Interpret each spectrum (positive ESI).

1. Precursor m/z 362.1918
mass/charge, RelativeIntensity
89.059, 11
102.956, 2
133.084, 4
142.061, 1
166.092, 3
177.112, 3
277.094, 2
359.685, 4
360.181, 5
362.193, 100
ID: Small ions: 142.061 C5H8N3O2+, 89.059 C4H9O2+. Eluted at 124 s.

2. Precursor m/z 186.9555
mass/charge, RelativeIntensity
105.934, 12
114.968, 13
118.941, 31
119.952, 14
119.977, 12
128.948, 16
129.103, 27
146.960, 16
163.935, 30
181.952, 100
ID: Likely inorganic or metal-containing ion. Estimated probability 0.65. Eluted at 119 s.

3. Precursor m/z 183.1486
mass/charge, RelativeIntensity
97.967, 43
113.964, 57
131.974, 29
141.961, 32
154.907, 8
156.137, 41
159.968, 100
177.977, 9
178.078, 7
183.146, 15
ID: The ion is C10H19N2O+. A better scan would help confirm this. Much of the strong signal is not assigned to this ion. Eluted at 110 s.

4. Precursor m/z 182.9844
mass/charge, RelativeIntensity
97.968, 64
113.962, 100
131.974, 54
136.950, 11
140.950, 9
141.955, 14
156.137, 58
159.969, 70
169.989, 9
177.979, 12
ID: Likely inorganic or metal-containing ion. Estimated probability 0.80. Eluted at 118 s.

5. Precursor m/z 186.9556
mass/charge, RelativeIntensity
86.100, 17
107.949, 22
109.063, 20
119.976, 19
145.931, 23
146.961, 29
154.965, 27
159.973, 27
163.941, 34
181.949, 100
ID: Likely inorganic or metal-containing ion. Estimated probability 0.65. Eluted at 116 s.

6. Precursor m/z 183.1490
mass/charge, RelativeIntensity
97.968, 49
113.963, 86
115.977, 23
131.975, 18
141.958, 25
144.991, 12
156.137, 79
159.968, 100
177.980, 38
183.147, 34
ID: The ion is C10H19N2O+. A better scan would help confirm this. Much of the strong signal is not assigned to this ion. Eluted at 117 s.

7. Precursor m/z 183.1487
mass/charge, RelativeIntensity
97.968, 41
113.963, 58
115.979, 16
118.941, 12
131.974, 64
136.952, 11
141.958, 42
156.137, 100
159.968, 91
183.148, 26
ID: Ion C10H19N2O+, likely [M+H]+ of C10H18N2O; structure open. Much of the strong signal is not assigned to this ion. Eluted at 107 s.

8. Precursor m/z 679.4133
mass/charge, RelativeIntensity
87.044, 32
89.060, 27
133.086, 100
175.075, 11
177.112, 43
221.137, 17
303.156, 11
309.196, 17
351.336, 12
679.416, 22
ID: [M+H]+ of C30H62O16, probably HO-PEG15-OH, OCCOCCOCCOCCOCCOCCOCCOCCOCCOCCOCCOCCOCCOCCOCCO. A better scan would help confirm this. Estimated probability 0.74. Eluted at 119 s.
Peaks:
  87.044 C4H7O2+
  89.060 C4H9O2+ (*CCOCCO)
  133.086 C6H13O3+ (*CCOCCOCCO)
  175.075 C11H11O2+
  177.112 C8H17O4+ (*CCOCCOCCOCCO)
  221.137 C10H21O5+ (*CCOCCOCCOCCOCCO)
  679.416 C30H63O16+ (precursor)
Candidates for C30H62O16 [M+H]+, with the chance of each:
  74% HO-PEG15-OH, OCCOCCOCCOCCOCCOCCOCCOCCOCCOCCOCCOCCOCCOCCOCCO
  26% other

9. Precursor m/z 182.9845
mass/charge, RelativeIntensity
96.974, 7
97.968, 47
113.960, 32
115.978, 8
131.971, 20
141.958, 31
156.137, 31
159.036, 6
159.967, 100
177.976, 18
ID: Likely inorganic or metal-containing ion. Estimated probability 0.80. Eluted at 114 s.

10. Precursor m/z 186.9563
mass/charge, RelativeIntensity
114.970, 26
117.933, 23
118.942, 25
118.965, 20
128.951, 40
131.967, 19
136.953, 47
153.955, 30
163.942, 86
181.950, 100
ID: Likely inorganic or metal-containing ion. Estimated probability 0.80. Eluted at 120 s.

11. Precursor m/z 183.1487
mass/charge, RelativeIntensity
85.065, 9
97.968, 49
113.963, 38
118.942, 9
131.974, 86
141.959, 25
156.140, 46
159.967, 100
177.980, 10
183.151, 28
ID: The ion is C10H19N2O+. A better scan would help confirm this. Much of the strong signal is not assigned to this ion. Eluted at 111 s.

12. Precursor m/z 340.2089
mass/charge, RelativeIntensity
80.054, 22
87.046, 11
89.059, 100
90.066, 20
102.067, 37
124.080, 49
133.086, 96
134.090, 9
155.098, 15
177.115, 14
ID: Small ions: 133.086 C6H13O3+, 89.059 C4H9O2+. Eluted at 121 s.

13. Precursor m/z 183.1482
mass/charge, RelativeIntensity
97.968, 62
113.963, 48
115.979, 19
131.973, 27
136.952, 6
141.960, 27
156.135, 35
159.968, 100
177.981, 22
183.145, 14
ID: Likely inorganic or metal-containing ion. Estimated probability 0.80. Eluted at 115 s.

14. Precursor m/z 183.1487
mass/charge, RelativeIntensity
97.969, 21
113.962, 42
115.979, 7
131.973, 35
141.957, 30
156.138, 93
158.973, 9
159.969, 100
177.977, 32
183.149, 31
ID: Ion C10H19N2O+, likely [M+H]+ of C10H18N2O; structure open. Much of the strong signal is not assigned to this ion. Eluted at 101 s.

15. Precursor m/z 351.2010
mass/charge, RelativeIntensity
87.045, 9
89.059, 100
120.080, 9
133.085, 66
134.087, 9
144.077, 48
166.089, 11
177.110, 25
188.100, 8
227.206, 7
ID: Ion formula probably C16H31O8+. A better scan would help confirm this. Estimated probability 0.71. Eluted at 124 s.
Peaks:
  87.045 C4H7O2+
  89.059 C4H9O2+
  133.085 C6H13O3+

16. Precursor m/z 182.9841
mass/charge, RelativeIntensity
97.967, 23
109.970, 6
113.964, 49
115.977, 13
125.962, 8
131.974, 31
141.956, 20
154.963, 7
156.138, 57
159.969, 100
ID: Likely inorganic or metal-containing ion. Estimated probability 0.80. Eluted at 111 s.

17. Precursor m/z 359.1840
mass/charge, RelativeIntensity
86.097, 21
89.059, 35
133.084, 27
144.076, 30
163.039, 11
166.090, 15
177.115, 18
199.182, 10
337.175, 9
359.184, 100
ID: Small ions: 144.076 C5H10N3O2+, 89.059 C4H9O2+, 86.097 C5H12N+. Eluted at 119 s.

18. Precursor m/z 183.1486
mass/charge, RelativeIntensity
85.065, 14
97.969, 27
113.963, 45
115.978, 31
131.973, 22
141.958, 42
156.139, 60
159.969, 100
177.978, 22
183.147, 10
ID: The ion is C10H19N2O+. A better scan would help confirm this. Much of the strong signal is not assigned to this ion. Eluted at 112 s.

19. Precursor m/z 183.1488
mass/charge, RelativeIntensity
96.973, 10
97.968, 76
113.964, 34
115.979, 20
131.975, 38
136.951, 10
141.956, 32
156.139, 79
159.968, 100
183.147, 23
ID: The ion is C10H19N2O+. A better scan would help confirm this. Much of the strong signal is not assigned to this ion. Eluted at 109 s.

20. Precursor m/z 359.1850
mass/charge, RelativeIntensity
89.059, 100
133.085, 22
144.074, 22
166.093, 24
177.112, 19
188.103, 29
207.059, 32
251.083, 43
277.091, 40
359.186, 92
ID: Ion formula probably C21H27O5+. Much of the strong signal is not assigned to this ion. Eluted at 120 s.

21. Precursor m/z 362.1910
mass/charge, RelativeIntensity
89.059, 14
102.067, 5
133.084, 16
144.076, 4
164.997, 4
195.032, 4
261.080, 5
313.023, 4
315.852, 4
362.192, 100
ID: Small ions: 144.076 C5H10N3O2+, 89.059 C4H9O2+. Eluted at 115 s.

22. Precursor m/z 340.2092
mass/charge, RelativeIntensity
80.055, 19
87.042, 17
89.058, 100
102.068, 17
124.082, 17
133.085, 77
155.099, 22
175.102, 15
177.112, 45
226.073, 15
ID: Small ions: 133.085 C6H13O3+. Eluted at 120 s.

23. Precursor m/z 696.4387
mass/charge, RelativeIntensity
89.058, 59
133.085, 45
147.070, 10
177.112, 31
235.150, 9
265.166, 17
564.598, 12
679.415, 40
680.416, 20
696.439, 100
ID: Ion formula probably C30H66NO16+. A better scan would help confirm this. Eluted at 120 s.

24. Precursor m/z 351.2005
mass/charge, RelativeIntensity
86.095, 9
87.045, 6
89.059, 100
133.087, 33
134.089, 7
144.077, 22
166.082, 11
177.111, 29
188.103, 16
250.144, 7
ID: Ion formula probably C16H31O8+. Estimated probability 0.51. Eluted at 123 s.
Peaks:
  89.059 C4H9O2+
  177.111 C8H17O4+

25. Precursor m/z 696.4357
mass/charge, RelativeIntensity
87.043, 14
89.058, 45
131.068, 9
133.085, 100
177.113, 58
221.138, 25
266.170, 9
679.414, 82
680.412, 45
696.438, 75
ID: Ion formula probably C30H66NO16+. A better scan would help confirm this. Estimated probability 0.75. Eluted at 122 s.
Peaks:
  87.043 C4H7O2+
  133.085 C6H13O3+
  177.113 C11H15NO+•
  221.138 C10H21O5+
  696.438 C30H66NO16+ (precursor)

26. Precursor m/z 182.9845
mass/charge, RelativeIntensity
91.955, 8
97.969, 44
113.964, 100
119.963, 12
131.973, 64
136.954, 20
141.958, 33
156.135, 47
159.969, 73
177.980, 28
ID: Likely inorganic or metal-containing ion. Estimated probability 0.80. Eluted at 119 s.

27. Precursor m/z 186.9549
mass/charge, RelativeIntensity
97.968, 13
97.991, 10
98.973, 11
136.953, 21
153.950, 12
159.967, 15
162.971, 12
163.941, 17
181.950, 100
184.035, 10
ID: Likely inorganic or metal-containing ion. Estimated probability 0.65. Eluted at 114 s.

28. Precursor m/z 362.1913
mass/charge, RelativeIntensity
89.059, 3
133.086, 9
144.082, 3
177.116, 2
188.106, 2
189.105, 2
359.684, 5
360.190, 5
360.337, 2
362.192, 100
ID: Small ions: 133.086 C6H13O3+, 89.059 C4H9O2+. Eluted at 120 s.

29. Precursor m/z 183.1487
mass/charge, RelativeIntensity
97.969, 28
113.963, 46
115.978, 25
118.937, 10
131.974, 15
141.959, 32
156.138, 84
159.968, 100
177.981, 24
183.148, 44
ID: Ion C10H19N2O+, likely [M+H]+ of C10H18N2O; structure open. Much of the strong signal is not assigned to this ion. Eluted at 100 s.

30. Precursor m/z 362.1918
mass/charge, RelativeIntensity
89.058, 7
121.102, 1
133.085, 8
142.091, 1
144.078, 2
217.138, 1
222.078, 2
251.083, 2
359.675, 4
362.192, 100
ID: Small ions: 133.085 C6H13O3+. Eluted at 123 s.

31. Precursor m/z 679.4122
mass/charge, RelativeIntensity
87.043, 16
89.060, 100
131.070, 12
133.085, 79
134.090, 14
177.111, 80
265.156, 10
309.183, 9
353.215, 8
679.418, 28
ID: Tentatively HO-PEG15-OH, OCCOCCOCCOCCOCCOCCOCCOCCOCCOCCOCCOCCOCCOCCOCCO (C30H62O16, [M+H]+). Likely class: Organooxygen compounds. Estimated probability 0.66. Eluted at 123 s.
Peaks:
  87.043 C4H7O2+
  89.060 C4H9O2+
  131.070 C6H11O3+
  133.085 C6H13O3+
  177.111 C8H17O4+
  309.183 C21H25O2+
  353.215 C16H33O8+
Candidates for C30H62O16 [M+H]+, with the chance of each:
  66% HO-PEG15-OH, OCCOCCOCCOCCOCCOCCOCCOCCOCCOCCOCCOCCOCCOCCOCCO
  34% other

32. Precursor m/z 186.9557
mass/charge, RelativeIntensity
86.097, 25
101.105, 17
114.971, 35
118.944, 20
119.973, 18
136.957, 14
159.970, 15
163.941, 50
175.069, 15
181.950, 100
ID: Likely inorganic or metal-containing ion. Estimated probability 0.80. Eluted at 124 s.

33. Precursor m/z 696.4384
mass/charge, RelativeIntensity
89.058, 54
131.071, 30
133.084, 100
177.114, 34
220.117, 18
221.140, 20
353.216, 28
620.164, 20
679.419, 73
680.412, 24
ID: Ion formula probably C30H66NO16+. A better scan would help confirm this. Eluted at 117 s.

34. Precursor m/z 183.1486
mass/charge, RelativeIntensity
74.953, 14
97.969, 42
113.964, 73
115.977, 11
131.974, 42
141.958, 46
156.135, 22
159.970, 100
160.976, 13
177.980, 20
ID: Ion formula probably C10H19N2O+. A better scan would help confirm this. Much of the strong signal is not assigned to this ion. Eluted at 108 s.

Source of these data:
Species: Homo sapiens
Mass spectrometer: maXis
This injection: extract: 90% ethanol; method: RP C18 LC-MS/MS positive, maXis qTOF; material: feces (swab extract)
Project: AMG 500 antibiotics 09222016
MassIVE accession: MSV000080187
